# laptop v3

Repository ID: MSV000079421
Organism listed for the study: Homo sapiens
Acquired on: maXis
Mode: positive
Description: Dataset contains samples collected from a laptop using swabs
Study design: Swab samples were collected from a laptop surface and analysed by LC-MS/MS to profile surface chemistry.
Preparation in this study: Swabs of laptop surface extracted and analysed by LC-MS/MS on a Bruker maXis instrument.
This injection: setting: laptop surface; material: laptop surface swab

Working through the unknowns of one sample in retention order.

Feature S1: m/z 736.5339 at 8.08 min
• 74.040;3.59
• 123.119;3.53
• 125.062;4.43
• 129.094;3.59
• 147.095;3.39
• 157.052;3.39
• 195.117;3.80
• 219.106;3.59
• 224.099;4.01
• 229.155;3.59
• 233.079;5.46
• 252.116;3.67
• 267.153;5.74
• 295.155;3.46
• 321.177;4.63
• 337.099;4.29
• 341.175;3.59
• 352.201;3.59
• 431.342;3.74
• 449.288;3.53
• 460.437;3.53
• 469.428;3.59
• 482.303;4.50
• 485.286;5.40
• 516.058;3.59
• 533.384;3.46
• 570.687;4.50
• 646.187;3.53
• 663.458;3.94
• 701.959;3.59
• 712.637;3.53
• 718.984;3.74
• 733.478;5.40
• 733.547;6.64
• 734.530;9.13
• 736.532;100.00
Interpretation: The ion is C40H75NNaO9+. Another ion of the same compound would help confirm this.

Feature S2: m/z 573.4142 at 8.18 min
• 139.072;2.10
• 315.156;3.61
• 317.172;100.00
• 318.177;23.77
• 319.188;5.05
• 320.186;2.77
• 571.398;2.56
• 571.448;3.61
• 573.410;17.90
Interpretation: C33H58NaO6+; most likely C33H58O6 as [M+Na]+. No structure assigned. Confidence 0.88.
Peak formulas, by exact mass: 573.410 precursor; 319.188 C17H28NaO4+; 317.172 C17H26NaO4+

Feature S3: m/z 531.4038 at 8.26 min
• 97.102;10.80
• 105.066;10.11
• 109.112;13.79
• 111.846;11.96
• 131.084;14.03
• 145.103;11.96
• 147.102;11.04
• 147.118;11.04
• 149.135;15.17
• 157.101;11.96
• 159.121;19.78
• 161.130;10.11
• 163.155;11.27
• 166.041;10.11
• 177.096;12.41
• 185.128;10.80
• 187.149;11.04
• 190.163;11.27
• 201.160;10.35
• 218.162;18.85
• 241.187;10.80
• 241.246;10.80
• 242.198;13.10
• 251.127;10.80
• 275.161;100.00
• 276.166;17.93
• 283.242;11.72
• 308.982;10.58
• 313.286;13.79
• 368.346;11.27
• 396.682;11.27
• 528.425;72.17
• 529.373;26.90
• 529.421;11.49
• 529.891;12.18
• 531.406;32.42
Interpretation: Best ion formula, uncertain: C33H55O5+. Some main peaks are unassigned, so the spectrum may be mixed.

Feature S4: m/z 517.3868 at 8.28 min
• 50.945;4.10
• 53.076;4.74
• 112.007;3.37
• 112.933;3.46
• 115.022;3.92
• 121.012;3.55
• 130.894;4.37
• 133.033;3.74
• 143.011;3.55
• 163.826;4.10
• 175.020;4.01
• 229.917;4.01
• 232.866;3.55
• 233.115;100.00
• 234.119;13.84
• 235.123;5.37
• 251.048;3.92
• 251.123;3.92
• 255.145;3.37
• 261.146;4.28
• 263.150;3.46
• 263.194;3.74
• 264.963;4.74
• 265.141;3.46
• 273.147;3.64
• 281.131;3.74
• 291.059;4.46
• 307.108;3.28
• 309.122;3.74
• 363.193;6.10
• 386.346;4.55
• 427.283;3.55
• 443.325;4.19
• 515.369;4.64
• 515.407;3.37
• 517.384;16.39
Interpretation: C30H54NaO5+; most likely C30H54O5 as [M+Na]+. No structure assigned. A better scan would help confirm this. Confidence 0.82.
Peak formulas, by exact mass: 517.384 precursor; 261.146 C14H22NaO3+; 233.115 C12H18NaO3+

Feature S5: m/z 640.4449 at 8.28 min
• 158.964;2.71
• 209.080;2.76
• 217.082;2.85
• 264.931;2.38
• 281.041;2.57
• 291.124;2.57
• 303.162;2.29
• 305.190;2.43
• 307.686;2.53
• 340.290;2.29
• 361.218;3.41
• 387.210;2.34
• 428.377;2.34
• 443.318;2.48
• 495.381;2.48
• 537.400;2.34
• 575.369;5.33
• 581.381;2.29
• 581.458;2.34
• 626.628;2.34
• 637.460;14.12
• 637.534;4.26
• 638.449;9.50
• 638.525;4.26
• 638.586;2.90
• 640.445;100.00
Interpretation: Best ion formula, uncertain: C37H64NNaO4P+. A better scan would help confirm this.

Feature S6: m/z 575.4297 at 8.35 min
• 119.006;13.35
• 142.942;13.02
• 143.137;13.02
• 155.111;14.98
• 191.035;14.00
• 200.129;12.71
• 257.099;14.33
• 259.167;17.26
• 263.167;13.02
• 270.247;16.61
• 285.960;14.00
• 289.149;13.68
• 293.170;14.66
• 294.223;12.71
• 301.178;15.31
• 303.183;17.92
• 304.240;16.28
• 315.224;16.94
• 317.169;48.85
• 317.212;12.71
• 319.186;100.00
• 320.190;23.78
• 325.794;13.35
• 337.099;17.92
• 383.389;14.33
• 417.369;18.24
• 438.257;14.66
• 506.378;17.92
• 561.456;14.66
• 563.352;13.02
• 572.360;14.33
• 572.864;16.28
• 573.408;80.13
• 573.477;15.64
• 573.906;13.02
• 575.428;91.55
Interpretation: Best ion formula, uncertain: C35H59O6+. A better scan would help confirm this. Some main peaks are unassigned, so the spectrum may be mixed.

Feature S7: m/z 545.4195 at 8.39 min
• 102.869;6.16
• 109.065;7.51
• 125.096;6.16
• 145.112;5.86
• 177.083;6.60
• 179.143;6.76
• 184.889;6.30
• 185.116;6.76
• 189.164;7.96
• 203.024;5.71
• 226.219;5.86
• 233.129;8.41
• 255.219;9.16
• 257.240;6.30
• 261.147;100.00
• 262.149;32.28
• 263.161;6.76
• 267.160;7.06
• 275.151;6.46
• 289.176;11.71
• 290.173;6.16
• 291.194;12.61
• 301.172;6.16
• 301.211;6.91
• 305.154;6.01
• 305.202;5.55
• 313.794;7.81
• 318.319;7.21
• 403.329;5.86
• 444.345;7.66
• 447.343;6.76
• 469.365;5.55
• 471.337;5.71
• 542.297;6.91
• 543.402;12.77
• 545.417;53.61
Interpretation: C32H58NaO5+; most likely C32H58O5 as [M+Na]+. No structure assigned. A better scan would help confirm this. Confidence 0.81.
Peak formulas, by exact mass: 545.417 precursor; 447.343 C26H48NaO4+ (C6H10O lost); 289.176 C16H26NaO3+; 267.160 C15H23O4+; 263.161 C14H24NaO3+; 189.164 C14H21+; 185.116 C10H17O3+; 179.143 C12H19O+; 125.096 C8H13O+; 109.065 C7H9O+

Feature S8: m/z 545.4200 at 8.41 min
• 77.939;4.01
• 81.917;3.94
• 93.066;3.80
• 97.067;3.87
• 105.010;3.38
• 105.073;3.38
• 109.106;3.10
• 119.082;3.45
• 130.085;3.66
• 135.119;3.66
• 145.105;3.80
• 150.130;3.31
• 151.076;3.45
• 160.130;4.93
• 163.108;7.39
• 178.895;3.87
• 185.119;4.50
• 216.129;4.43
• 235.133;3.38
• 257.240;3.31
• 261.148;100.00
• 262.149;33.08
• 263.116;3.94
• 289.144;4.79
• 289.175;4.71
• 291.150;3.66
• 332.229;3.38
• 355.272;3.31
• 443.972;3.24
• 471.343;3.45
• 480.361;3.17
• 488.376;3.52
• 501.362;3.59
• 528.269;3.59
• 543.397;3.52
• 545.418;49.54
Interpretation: C32H58NaO5+; most likely C32H58O5 as [M+Na]+. No structure assigned. A better scan would help confirm this. Confidence 0.79.
Peak formulas, by exact mass: 545.418 precursor; 163.108 C9H16NaO+

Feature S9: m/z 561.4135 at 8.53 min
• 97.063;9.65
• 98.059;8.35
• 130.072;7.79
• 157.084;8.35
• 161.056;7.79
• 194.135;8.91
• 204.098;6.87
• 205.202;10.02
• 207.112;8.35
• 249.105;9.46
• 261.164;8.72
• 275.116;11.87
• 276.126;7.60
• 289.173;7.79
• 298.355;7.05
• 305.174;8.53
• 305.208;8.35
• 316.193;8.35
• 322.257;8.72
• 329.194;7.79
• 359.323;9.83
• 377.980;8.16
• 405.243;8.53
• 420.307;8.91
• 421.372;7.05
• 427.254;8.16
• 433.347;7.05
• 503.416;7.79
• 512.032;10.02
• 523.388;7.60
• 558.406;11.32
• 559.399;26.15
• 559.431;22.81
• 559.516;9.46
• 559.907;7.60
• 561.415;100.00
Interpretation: Best ion formula, uncertain: C34H57O6+. A better scan would help confirm this.

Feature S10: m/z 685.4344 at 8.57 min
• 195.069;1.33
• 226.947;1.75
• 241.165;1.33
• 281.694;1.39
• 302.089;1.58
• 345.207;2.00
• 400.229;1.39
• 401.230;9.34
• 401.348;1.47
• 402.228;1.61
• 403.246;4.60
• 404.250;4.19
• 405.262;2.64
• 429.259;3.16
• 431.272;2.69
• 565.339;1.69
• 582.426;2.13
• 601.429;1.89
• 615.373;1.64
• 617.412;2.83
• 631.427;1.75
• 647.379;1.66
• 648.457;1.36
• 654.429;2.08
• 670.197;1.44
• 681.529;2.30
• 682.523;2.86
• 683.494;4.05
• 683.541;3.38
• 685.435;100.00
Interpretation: Best ion formula, uncertain: C42H63NaO4P+. Another ion of the same compound would help confirm this.

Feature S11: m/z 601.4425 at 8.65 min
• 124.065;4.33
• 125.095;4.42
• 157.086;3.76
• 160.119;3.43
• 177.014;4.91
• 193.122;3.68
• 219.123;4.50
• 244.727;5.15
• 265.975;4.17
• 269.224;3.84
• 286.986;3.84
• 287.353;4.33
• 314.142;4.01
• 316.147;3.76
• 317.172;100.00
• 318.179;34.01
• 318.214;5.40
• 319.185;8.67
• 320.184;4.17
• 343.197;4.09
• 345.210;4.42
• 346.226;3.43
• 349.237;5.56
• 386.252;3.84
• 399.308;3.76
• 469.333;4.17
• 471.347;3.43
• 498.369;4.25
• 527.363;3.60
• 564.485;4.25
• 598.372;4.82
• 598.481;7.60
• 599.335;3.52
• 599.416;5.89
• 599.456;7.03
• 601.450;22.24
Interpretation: Best ion formula, uncertain: C37H61O6+. A better scan would help confirm this.

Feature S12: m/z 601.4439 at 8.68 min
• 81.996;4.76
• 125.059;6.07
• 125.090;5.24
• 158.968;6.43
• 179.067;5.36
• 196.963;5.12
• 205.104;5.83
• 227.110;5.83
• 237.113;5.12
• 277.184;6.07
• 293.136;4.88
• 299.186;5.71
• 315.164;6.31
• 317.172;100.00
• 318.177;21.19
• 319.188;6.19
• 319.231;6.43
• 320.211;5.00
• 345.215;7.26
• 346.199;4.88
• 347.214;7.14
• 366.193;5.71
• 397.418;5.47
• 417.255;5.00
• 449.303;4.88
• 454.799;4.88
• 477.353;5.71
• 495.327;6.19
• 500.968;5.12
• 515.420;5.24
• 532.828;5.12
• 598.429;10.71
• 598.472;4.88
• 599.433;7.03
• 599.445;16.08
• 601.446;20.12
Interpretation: Best ion formula, uncertain: C37H61O6+. A better scan would help confirm this. Some main peaks are unassigned, so the spectrum may be mixed.

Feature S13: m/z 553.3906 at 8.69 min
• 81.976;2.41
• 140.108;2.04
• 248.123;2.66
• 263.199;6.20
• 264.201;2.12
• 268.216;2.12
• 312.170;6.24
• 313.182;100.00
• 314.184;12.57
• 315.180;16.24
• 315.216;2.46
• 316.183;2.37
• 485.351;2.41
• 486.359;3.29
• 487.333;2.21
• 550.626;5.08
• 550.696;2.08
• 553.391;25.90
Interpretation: Best ion formula, uncertain: C30H58NaO5S+. Confidence 0.67.
Chance of each structure for C30H58O5S [M+Na]+: Didodecyl 3,3'-sulphinylbispropionate, CCCCCCCCCCCCOC(=O)CC[S+]([O-])CCC(=O)OCCCCCCCCCCCC (35%); not listed (65%)
Peak formulas, by exact mass: 553.391 precursor; 263.199 C15H28NaO2+

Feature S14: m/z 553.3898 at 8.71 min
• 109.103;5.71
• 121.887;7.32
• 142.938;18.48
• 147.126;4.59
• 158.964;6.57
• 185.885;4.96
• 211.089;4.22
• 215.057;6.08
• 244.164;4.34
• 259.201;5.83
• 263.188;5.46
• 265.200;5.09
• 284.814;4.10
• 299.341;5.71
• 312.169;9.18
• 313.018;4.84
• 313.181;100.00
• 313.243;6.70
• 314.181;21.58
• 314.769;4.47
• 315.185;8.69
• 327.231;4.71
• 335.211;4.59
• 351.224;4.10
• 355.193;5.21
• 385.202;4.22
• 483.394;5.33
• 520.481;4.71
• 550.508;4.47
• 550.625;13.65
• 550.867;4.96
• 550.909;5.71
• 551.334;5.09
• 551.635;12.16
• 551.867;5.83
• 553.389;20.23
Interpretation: Tentatively vitamin e succinate, Cc1c(C)c2c(c(C)c1OC(=O)CCC(=O)O)CCC(C)(CCCC(C)CCCC(C)CCCC(C)C)O2 or a related isomer (C33H54O5, [M+Na]+). A better scan would help confirm this. Confidence 0.54.
Chance of each structure for C33H54O5 [M+Na]+: vitamin e succinate, Cc1c(C)c2c(c(C)c1OC(=O)CCC(=O)O)CCC(C)(CCCC(C)CCCC(C)CCCC(C)C)O2 (54%); CC(=O)Oc1c(C)c(C)c2c(c1C)CC(OC(C)=O)C(C)(CCCC(C)CCCC(C)CCCC(C)C)O2 (8%); COC(=O)CC(=O)Oc1c(C)c(C)c2c(c1C)CCC(C)(CCCC(C)CCCC(C)CCCC(C)C)O2 (4%); CC(=O)OCC(=O)Oc1c(C)c(C)c2c(c1C)CCC(C)(CCCC(C)CCCC(C)CCCC(C)C)O2 (3%); not listed (31%)
Peak formulas, by exact mass: 553.389 precursor; 313.181 C20H25O3+; 265.200 C13H29O5+

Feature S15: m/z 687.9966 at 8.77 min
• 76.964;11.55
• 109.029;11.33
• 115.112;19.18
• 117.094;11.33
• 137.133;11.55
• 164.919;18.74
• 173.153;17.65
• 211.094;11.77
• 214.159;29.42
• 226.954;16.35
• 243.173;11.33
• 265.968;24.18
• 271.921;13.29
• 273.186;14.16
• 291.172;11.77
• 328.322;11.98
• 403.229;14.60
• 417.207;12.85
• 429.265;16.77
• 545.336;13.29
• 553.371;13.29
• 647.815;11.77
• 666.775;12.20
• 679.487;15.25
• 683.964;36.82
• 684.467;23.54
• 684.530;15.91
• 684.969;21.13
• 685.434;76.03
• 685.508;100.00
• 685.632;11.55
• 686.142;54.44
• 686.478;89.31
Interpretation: Small ions: 137.133 C10H17+, 115.112 C7H15O+, 109.029 C6H5O2+.

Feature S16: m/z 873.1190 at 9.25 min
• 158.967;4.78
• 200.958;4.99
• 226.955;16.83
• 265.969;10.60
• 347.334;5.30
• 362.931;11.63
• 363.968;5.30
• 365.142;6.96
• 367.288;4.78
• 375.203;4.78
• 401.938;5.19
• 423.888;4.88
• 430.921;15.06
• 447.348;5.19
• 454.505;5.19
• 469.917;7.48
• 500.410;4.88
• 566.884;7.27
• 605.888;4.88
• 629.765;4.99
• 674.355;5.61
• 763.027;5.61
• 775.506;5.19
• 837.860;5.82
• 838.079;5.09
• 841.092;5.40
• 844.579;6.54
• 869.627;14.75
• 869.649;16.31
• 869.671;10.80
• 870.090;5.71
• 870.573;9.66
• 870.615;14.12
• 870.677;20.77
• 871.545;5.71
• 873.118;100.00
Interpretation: Losses from the precursor: CH4O to 841.092, H2O + NH3 to 838.079.
